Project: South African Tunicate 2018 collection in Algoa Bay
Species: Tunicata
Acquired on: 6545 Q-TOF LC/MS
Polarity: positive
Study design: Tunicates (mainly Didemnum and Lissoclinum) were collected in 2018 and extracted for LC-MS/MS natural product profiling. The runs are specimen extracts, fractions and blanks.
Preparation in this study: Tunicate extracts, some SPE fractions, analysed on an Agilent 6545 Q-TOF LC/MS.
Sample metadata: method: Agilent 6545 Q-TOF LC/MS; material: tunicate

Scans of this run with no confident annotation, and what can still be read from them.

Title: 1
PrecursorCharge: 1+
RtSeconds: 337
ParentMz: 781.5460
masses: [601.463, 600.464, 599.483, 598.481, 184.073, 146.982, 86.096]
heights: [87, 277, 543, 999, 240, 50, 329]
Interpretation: Best ion formula, uncertain: C40H79NO11P+. What was isolated is the M+1 isotope of that ion. (p = 0.51)

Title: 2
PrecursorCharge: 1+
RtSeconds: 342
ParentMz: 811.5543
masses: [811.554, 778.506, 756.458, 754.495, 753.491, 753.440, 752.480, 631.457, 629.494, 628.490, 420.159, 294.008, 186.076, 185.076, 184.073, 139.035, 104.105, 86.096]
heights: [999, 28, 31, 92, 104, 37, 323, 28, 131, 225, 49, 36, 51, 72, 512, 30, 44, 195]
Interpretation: Best ion formula, uncertain: C42H81N2NaO9P+. (p = 0.61).
Peaks: 811.554 = precursor; 754.495 = C39H74NNaO9P+ loss of C3H7N; 753.491 = C39H73NNaO9P+•; 752.480 = C39H72NNaO9P+ loss of C3H9N; 139.035 = C2H7N2O5+; 86.096 = C5H12N+

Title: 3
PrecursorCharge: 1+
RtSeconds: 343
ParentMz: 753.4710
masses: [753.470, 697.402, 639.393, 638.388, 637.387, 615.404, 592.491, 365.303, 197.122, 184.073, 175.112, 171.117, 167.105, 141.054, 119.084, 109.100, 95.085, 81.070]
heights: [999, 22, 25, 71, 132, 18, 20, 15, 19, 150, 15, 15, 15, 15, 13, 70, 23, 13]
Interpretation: Small ions: 171.117 C13H15+, 109.100 C8H13+, 95.085 C7H11+, 81.070 C6H9+.

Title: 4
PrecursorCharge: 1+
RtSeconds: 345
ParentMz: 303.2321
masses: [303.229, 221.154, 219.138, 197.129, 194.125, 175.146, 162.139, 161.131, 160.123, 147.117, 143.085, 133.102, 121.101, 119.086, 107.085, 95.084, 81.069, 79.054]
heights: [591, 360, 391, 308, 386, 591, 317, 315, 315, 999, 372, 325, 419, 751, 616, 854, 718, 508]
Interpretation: Small ions: 147.117 C11H15+, 143.085 C11H11+, 133.102 C10H13+, 121.101 C9H13+, 119.086 C9H11+, 107.085 C8H11+, 81.069 C6H9+, 79.054 C6H7+.

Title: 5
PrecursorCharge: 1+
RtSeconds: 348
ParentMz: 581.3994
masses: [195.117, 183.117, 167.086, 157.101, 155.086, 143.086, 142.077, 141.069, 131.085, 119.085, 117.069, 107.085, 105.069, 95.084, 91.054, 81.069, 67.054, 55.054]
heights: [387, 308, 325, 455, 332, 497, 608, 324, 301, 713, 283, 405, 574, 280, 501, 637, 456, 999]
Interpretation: Small ions: 157.101 C12H13+, 143.086 C11H11+, 141.069 C11H9+, 131.085 C10H11+, 119.085 C9H11+, 107.085 C8H11+, 91.054 C7H7+, 67.054 C5H7+, 55.054 C4H7+. Possible markers: 91.054 (benzyl or tropylium).

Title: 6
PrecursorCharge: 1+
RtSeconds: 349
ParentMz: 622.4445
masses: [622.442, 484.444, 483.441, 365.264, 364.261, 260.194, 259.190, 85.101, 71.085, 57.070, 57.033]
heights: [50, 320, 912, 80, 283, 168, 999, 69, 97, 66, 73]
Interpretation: Tentatively the lipid PE O-27:1;O (C32H64NO8P, [M+H]+). (p = 0.83).
Peaks: 622.442 = precursor; 483.441 = C30H59O4+; 364.261 = C18H39NO4P+; 259.190 = C14H27O4+; 85.101 = C6H13+; 71.085 = C5H11+; 57.070 = C4H9+; 57.033 = C3H5O+

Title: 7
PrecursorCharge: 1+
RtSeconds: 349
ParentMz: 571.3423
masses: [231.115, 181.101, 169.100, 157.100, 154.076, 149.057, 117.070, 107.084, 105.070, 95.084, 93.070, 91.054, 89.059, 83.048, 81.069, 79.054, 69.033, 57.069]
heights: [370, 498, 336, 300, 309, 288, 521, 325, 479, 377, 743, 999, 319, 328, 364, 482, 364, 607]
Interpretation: Small ions: 169.100 C13H13+, 117.070 C9H9+, 105.070 C8H9+, 93.070 C7H9+, 91.054 C7H7+, 89.059 C4H9O2+, 79.054 C6H7+. Possible markers: 91.054 (benzyl or tropylium), 89.059 (polyethylene glycol unit).

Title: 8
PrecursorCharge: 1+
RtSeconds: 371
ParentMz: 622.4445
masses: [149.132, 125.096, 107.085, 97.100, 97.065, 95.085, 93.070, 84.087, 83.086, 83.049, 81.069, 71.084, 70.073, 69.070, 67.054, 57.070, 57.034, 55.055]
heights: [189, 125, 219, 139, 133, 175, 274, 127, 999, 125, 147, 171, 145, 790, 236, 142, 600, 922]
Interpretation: Tentatively the lipid PE O-27:1;O (C32H64NO8P, [M+H]+). This scan alone may not settle the call. (p = 0.56).
Peaks: 149.132 = C11H17+; 125.096 = C8H13O+; 107.085 = C8H11+; 97.100 = C7H13+; 97.065 = C6H9O+; 95.085 = C7H11+; 93.070 = C7H9+; 83.086 = C6H11+; 83.049 = C5H7O+; 81.069 = C6H9+; 69.070 = C5H9+; 67.054 = C5H7+; 57.070 = C4H9+; 57.034 = C3H5O+; 55.055 = C4H7+

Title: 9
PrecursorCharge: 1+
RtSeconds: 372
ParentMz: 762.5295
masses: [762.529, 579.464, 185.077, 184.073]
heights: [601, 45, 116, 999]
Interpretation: Tentatively the lipid PS 34:1 (C40H76NO10P, [M+H]+). (p = 0.70).
Peaks: 762.529 = precursor; 184.073 = C5H15NO4P+

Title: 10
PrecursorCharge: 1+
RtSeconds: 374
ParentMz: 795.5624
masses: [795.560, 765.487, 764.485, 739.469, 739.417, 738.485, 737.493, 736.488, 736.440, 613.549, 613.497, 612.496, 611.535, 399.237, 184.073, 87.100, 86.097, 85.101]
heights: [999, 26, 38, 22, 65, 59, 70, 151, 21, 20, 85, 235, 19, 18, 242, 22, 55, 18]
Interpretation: Probably PC 36:6, C44H76NO8P, as [M+NH4]+. (p = 0.75).
Peaks: 795.560 = precursor; 736.488 = C41H71NO8P+ loss of C3H9N; 611.535 = C36H71N2O5+; 184.073 = C5H15NO4P+; 86.097 = C5H12N+; 85.101 = C6H13+

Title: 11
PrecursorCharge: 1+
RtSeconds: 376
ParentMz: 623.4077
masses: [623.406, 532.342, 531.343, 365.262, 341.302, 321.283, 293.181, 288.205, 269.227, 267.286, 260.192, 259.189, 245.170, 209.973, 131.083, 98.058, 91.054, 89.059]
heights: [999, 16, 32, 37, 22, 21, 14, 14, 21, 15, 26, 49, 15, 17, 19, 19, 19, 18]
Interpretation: Losses from the precursor: C3H9NO2 to 532.342. Small ions: 91.054 C7H7+, 89.059 C4H9O2+. Possible markers: 91.054 (benzyl or tropylium), 89.059 (polyethylene glycol unit).

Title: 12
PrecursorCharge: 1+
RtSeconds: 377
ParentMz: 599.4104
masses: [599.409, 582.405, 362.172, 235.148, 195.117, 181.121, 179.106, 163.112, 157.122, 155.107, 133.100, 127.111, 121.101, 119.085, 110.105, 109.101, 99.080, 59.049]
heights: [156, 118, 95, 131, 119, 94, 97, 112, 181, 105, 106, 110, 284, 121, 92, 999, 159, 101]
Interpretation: Best ion formula, uncertain: C40H55O4+. Likely class: Prenol lipids. (p = 0.58).
Peaks: 599.409 = precursor; 582.405 = C40H54O3+•; 235.148 = C18H19+; 195.117 = C15H15+; 179.106 = C11H15O2+; 163.112 = C11H15O+; 157.122 = C9H17O2+; 155.107 = C9H15O2+; 127.111 = C8H15O+; 121.101 = C9H13+; 119.085 = C9H11+; 109.101 = C8H13+; 99.080 = C6H11O+; 59.049 = C3H7O+

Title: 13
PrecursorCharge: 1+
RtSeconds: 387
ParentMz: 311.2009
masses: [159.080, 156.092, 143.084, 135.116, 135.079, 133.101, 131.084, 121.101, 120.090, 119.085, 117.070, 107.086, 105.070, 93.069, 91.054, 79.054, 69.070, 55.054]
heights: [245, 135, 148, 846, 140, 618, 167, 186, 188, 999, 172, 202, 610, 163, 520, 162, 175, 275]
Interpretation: C21H27O2+; most likely C21H26O2 as [M+H]+. No structure assigned. (p = 0.81).
Peaks: 159.080 = C11H11O+; 156.092 = C12H12+•; 135.116 = C10H15+; 135.079 = C9H11O+; 133.101 = C10H13+; 121.101 = C9H13+; 119.085 = C9H11+; 117.070 = C9H9+; 107.086 = C8H11+; 105.070 = C8H9+; 93.069 = C7H9+; 91.054 = C7H7+; 79.054 = C6H7+; 69.070 = C5H9+; 55.054 = C4H7+

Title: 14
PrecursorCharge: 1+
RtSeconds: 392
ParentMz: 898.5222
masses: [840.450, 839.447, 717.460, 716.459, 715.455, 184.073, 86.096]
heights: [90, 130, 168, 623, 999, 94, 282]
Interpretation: C48H78NNaO11P+; most likely C48H78NO11P as [M+Na]+. No structure assigned. Likely class: Glycerophospholipids. (p = 0.87).
Peaks: 839.447 = C45H69NaO11P+ loss of C3H9N; 86.096 = C5H12N+

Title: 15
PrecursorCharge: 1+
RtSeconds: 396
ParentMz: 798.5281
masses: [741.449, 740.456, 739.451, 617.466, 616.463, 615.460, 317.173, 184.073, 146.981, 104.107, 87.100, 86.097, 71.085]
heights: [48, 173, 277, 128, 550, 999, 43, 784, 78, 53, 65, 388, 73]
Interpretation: Best ion formula, uncertain: C41H78NNaO10P+.
Peaks: 740.456 = C38H70NaO10P+•; 739.451 = C38H69NaO10P+ loss of C3H9N; 146.981 = C2H5NaO4P+; 104.107 = C5H14NO+; 86.097 = C5H12N+; 71.085 = C5H11+
